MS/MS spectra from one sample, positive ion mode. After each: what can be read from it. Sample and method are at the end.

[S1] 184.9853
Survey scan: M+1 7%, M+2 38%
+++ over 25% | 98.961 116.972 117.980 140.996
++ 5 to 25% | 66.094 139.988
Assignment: Reads as inorganic or metal-containing ion. Confidence 0.80. It comes off at 1112 s. Collision energy 50.

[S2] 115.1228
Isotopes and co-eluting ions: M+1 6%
+++ over 25% | 72.081 [C4H10N+ loss of C2H5N]
++ 5 to 25% | 55.054 [C4H7+ loss of C2H8N2] 70.065 [C4H8N+ loss of C2H7N] 115.123 [precursor]
+ up to 5% | 98.097 [C6H12N+ loss of NH3]
Assignment: Ion C6H15N2+, likely [M+H]+ of C6H14N2; structure open. Confidence 0.74. It comes off at 1110 s. Collision energy 50.
Chance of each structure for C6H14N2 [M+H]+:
2,4,5-trimethylimidazolidine, CC1NC(C)C(C)N1: 5%
2-methyl-1,3-diazepane, CC1NCCCCN1: 4%
N'-ethenylbutane-1,4-diamine, C=CNCCCCN: 4%
2-(aziridin-1-yl)-2-methylpropan-1-amine, CC(C)(CN)N1CC1: 3%
other: 84%

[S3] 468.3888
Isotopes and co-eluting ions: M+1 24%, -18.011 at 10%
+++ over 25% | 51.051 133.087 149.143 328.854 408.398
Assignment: Best ion formula, uncertain: C24H54NO7+. This scan alone may not settle the call. Much of the strong signal is not assigned to this ion. It comes off at 1116 s. Collision energy 50.

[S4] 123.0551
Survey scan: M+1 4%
+++ over 25% | 123.055 [precursor]
++ 5 to 25% | 80.049 [C5H6N+ loss of HNCO]
+ up to 5% | 76.094 96.044 [C5H6NO+ loss of HCN]
Assignment: [M+H]+ of C6H6N2O; best candidate, uncertain: Nicotinamide, NC(=O)c1cccnc1. Confidence 0.51. It comes off at 1113 s. Collision energy 50.
Chance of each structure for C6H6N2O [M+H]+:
Nicotinamide, NC(=O)c1cccnc1: 51%
Isonicotinamide, NC(=O)c1ccncc1: 10%
other: 39%

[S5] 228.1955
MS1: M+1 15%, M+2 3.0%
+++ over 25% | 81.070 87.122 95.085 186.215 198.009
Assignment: Ion formula C13H26NO2+; adduct and structure open. It comes off at 1111 s. Collision energy 50.

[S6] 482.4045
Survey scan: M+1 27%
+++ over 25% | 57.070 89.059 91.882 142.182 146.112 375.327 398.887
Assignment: Best ion formula, uncertain: C25H56NO7+. This scan alone may not settle the call. Much of the strong signal is not assigned to this ion. It comes off at 1113 s. Collision energy 50.

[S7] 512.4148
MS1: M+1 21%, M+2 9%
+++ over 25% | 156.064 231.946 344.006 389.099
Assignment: Best ion formula, uncertain: C26H58NO8+. This scan alone may not settle the call. Much of the strong signal is not assigned to this ion. It comes off at 1115 s. Collision energy 50.

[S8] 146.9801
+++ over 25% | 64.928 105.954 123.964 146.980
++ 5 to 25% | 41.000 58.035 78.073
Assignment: Reads as inorganic or metal-containing ion. Confidence 0.80. It comes off at 1114 s. Collision energy 50.

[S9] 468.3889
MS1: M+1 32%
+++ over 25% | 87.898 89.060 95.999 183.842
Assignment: Best ion formula, uncertain: C24H54NO7+. This scan alone may not settle the call. Much of the strong signal is not assigned to this ion. It comes off at 1111 s. Collision energy 50.

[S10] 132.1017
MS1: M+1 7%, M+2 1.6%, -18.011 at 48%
+++ over 25% | 86.096 [C5H12N+ loss of CH2O2]
++ 5 to 25% | 43.049 44.049 [C2H6N+ loss of C4H8O2] 66.064 69.070 [C5H9+ loss of CH5NO2]
Assignment: Ion C6H14NO2+, likely [M+H]+ of C6H13NO2; structure open. Confidence 0.84. It comes off at 1117 s. Collision energy 50.
Chance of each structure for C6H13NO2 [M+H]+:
Leucine, CC(C)CC(N)C(=O)O: 34%
other: 66%

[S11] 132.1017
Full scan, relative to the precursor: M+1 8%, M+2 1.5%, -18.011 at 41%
+++ over 25% | 86.096 [C5H12N+ loss of CH2O2]
++ 5 to 25% | 44.049 [C2H6N+ loss of C4H8O2] 69.070 [C5H9+ loss of CH5NO2] 88.076 [C4H10NO+ loss of C2H4O]
Assignment: Likely Leucine, CC(C)CC(N)C(=O)O or a close isomer (C6H13NO2, [M+H]+). Confidence 0.82. It comes off at 1112 s. Collision energy 50.
Chance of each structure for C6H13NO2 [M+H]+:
Leucine, CC(C)CC(N)C(=O)O: 82%
other: 18%

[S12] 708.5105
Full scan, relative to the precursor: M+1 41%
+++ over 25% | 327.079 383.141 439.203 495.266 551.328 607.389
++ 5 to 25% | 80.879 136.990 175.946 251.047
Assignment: Tentative formulas, best first: C44H71NO4P+ (87% of fragment height). It comes off at 1112 s. Collision energy 50.

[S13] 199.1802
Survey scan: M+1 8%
+++ over 25% | 74.097 [C4H12N+ loss of C7H11NO] 89.034 100.076 [C5H10NO+ loss of C6H13N] 134.859 169.123
Assignment: Ion C11H23N2O+, likely [M+H]+ of C11H22N2O; structure open. Class: Organic carbonic acids and derivatives. Confidence 0.79. It comes off at 1113 s. Collision energy 50.
Chance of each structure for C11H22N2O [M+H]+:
3-cyclohexyl-1,1-diethylurea, CCN(CC)C(=O)NC1CCCCC1: 28%
other: 72%

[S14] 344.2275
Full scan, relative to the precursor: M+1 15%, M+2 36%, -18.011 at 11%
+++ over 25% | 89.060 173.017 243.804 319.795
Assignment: [M+NH4]+ of C14H30O8; best candidate, uncertain: heptaethylene glycol, OCCOCCOCCOCCOCCOCCOCCO. It comes off at 1115 s. Collision energy 50.

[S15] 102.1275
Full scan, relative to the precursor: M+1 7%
+++ over 25% | 102.128 [precursor]
++ 5 to 25% | 46.065 [C2H8N+ loss of C4H8] 58.065 [C3H8N+ loss of C3H8] 74.096 [C4H12N+ loss of C2H4]
Assignment: [M+H]+ of C6H15N, probably Triethylamine, CCN(CC)CC. Confidence 0.71. It comes off at 1110 s. Collision energy 50.
Chance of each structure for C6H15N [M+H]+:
Triethylamine, CCN(CC)CC: 71%
other: 29%

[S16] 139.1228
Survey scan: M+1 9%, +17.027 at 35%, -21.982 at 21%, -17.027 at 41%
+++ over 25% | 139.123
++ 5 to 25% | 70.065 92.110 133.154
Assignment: Best ion formula, uncertain: C8H15N2+. It comes off at 1115 s. Collision energy 50.

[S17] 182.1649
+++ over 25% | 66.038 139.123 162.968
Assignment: Best ion formula, uncertain: C10H20N3+. The spectrum may be mixed. It comes off at 1113 s. Collision energy 50.

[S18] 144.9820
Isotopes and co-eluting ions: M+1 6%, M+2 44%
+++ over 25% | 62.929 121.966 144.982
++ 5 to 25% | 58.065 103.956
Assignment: Reads as inorganic or metal-containing ion. Confidence 0.65. It comes off at 1110 s. Collision energy 50.

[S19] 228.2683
+++ over 25% | 55.054 [C4H7+ loss of C11H27N] 83.085 [C6H11+ loss of C9H23N] 83.939 109.101 228.269 [precursor]
Assignment: Best ion formula, uncertain: C15H34N+. Confidence 0.62. The spectrum may be mixed. It comes off at 1111 s. Collision energy 50.

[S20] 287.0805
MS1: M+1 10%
+++ over 25% | 71.049 [C4H7O+] 81.070 [C6H9+] 97.005 [CH6O3P+ loss of C8H15O3P] 99.081 [C6H11O+ loss of C3H10O5P2] 177.068 [C7H14O3P+ loss of C2H7O3P] 180.081 181.089
Assignment: Best ion formula, uncertain: C9H21O6P2+. Confidence 0.70. It comes off at 1112 s. Collision energy 50.
Chance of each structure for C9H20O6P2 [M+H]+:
CCC1(COP(C)(=O)OC)COP(C)(=O)OC1: 27%
other: 73%

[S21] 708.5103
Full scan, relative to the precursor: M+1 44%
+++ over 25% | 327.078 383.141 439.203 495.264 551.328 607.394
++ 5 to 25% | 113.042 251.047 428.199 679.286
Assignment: Tentative formulas, best first: C44H71NO4P+ (76% of fragment height). It comes off at 1117 s. Collision energy 50.

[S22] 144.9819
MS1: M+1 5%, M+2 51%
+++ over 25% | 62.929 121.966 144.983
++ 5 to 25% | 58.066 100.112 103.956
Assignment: Reads as inorganic or metal-containing ion. Confidence 0.65. It comes off at 1114 s. Collision energy 50.

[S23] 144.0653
+++ over 25% | 57.012 72.081 [C4H10N+ loss of C2O3] 98.061 [C5H8NO+ loss of CH2O2] 121.965 144.066 [precursor]
++ 5 to 25% | 49.050
Assignment: Ion C6H10NO3+, likely [M+H]+ of C6H9NO3; structure open. Confidence 0.83. The spectrum may be mixed. It comes off at 1114 s. Collision energy 50.
Chance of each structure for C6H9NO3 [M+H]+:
Trimethadione, CN1C(=O)OC(C)(C)C1=O: 41%
3,5-dimethyl-2-oxo-1,3-oxazolidine-4-carbaldehyde, CC1OC(=O)N(C)C1C=O: 3%
other: 56%

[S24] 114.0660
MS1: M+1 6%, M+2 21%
+++ over 25% | 44.049 [C2H6N+ loss of C2H2N2O] 114.066 [precursor]
++ 5 to 25% | 43.018 [C2H3O+ loss of C2H5N3] 72.081 86.060 86.072 [C3H8N3+ loss of CO]
+ up to 5% | 72.107
Assignment: [M+H]+ of C4H7N3O, probably Creatinine, CN1CC(=O)NC1=N. Confidence 0.87. It comes off at 1116 s. Collision energy 50.
Chance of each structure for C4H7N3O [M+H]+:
Creatinine, CN1CC(=O)NC1=N: 87%
other: 13%

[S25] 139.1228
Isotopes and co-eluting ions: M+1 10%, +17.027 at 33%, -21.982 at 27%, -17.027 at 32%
+++ over 25% | 139.123 [precursor]
++ 5 to 25% | 92.110 98.096 [C6H12N+ loss of C2H3N] 111.092 [C6H11N2+ loss of C2H4]
Assignment: Ion formula C8H15N2+; adduct and structure open. Confidence 0.99. It comes off at 1111 s. Collision energy 50.

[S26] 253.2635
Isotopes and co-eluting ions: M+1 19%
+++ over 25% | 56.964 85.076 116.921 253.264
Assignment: Best ion formula, uncertain: C16H33N2+. It comes off at 1113 s. Collision energy 50.

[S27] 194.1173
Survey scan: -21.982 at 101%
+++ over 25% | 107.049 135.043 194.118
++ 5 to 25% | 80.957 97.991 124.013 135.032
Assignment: Mass differences fit C3H9N to 135.043. Small ions: 107.049 C7H7O+. It comes off at 1111 s. Collision energy 50.

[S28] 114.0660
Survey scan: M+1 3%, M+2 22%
+++ over 25% | 44.049 [C2H6N+ loss of C2H2N2O] 114.066 [precursor]
++ 5 to 25% | 43.018 [C2H3O+ loss of C2H5N3] 58.065 [C3H8N+ loss of CN2O] 68.049 72.081 86.071 [C3H8N3+ loss of CO]
Assignment: [M+H]+ of C4H7N3O, probably Creatinine, CN1CC(=O)NC1=N. Class: Carboxylic acids and derivatives. Confidence 0.87. It comes off at 1111 s. Collision energy 50.
Chance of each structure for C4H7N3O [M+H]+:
Creatinine, CN1CC(=O)NC1=N: 87%
other: 13%

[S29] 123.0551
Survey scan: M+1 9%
+++ over 25% | 123.055 [precursor]
++ 5 to 25% | 80.049 [C5H6N+ loss of HNCO]
+ up to 5% | 42.033 49.015 76.094
Assignment: Ion C6H7N2O+, likely [M+H]+ of C6H6N2O; structure open. Confidence 0.84. It comes off at 1109 s. Collision energy 50.
Chance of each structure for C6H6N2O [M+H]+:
Nicotinamide, NC(=O)c1cccnc1: 43%
Isonicotinamide, NC(=O)c1ccncc1: 11%
4H-pyrrolo[1,2-e][1,2,5]oxadiazine, C1=NOc2cccn2C1: 5%
other: 41%

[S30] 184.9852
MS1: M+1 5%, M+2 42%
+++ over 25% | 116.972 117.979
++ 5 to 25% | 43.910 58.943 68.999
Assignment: Reads as inorganic or metal-containing ion. Confidence 0.65. It comes off at 1117 s. Collision energy 50.

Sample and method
Instrument: Thermo Orbitrap Exploris 240
Run type: pooled QC
Sample: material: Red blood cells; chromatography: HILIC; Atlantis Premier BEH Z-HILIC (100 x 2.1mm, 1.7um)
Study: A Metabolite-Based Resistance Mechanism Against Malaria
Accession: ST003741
